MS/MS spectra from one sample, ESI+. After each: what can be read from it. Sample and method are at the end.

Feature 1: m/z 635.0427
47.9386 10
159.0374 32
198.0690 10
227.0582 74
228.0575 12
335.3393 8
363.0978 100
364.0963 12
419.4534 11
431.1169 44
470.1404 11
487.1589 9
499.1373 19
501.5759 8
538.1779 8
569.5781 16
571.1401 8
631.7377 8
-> Reads as inorganic or metal-containing ion. A better scan would help confirm this. Confidence 0.70. Retention time: 704 s.

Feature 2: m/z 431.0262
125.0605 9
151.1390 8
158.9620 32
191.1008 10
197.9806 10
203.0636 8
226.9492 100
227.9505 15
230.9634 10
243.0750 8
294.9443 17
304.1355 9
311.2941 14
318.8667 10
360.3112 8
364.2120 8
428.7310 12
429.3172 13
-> Reads as inorganic or metal-containing ion. A better scan would help confirm this. Confidence 0.77. Retention time: 647 s.

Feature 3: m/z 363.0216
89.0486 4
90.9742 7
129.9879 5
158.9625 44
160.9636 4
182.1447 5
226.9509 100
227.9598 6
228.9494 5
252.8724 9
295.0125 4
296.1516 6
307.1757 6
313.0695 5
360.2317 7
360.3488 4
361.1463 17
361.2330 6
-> Reads as inorganic or metal-containing ion. A better scan would help confirm this. Confidence 0.60. Retention time: 670 s.

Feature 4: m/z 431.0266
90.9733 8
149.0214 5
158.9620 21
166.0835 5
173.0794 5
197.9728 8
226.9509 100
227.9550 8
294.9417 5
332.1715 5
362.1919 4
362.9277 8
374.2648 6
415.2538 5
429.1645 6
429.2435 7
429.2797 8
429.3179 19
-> Reads as inorganic or metal-containing ion. A better scan would help confirm this. Confidence 0.67. Retention time: 678 s.

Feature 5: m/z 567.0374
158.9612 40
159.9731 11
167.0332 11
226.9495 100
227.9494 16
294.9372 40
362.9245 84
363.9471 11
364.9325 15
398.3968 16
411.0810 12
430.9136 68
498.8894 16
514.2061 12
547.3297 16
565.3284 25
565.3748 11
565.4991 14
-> Reads as inorganic or metal-containing ion. A better scan would help confirm this. Confidence 0.77. Retention time: 649 s.

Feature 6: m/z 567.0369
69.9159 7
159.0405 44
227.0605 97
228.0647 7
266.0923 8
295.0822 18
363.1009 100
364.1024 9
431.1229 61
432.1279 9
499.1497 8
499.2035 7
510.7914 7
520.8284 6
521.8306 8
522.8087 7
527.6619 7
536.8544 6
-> Reads as inorganic or metal-containing ion. A better scan would help confirm this. Confidence 0.63. Retention time: 744 s.

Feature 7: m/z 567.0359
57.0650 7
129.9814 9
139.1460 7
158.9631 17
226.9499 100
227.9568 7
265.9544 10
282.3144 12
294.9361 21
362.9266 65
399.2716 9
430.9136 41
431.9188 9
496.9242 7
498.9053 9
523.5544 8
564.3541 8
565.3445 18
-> Reads as inorganic or metal-containing ion. Confidence 0.80. Retention time: 712 s.

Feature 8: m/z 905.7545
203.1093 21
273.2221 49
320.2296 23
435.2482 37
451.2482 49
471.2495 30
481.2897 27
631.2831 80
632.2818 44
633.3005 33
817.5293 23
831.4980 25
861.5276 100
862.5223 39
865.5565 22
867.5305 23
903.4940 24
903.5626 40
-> Best ion formula, uncertain: C52H102N2NaO8+. Another ion of the same compound would help confirm this. Retention time: 569 s.

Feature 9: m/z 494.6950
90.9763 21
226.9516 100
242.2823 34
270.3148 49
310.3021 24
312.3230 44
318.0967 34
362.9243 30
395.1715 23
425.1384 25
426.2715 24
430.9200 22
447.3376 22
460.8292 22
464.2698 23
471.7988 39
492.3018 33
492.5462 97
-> Reads as inorganic or metal-containing ion. A better scan would help confirm this. Confidence 0.69. Retention time: 627 s.

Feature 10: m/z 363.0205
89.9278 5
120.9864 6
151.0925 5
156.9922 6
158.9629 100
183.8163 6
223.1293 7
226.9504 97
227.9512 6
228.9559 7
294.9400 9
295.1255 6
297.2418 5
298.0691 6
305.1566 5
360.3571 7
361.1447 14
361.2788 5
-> Reads as inorganic or metal-containing ion. Confidence 0.80. Retention time: 701 s.

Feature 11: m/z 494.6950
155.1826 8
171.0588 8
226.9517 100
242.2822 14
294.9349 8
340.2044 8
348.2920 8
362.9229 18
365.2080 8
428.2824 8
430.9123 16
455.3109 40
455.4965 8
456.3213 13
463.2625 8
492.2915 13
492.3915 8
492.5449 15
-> Reads as inorganic or metal-containing ion. A better scan would help confirm this. Confidence 0.65. Retention time: 659 s.

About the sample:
Organism or sample type: Cyanobacteria
Acquired on: maXis
Preparation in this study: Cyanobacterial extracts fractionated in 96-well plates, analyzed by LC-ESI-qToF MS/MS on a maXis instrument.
Method: LC-ESI-qToF MS/MS, maXis
Title: Cyanobacteria
